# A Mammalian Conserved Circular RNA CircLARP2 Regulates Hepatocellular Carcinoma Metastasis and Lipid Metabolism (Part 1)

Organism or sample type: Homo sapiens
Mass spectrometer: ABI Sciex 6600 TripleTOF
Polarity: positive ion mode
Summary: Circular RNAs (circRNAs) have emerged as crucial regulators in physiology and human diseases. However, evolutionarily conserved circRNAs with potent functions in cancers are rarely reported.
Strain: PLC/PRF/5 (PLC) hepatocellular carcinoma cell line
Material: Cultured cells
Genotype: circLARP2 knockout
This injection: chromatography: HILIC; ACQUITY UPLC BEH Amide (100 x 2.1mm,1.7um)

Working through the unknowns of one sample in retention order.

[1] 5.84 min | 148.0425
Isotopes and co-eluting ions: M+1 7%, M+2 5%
large: 74.0047 [C2H4NS+], 46.9919
small: 120.0061, 101.9973, 88.0207 [C3H6NS+], 58.9921, 44.9823
Call: Ion formula probably C5H10NO2S+. The call may need more than this one scan. Confidence 0.77.

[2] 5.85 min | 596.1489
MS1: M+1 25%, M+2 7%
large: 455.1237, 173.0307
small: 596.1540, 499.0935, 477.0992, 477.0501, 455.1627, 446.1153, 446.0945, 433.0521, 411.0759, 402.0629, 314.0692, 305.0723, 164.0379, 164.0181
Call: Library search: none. No confident formula.

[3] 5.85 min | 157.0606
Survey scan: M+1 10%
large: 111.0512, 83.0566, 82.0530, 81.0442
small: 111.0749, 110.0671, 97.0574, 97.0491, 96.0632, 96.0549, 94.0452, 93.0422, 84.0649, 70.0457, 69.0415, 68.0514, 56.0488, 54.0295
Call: Ion formula probably C6H9N2O3+. The call may need more than this one scan.
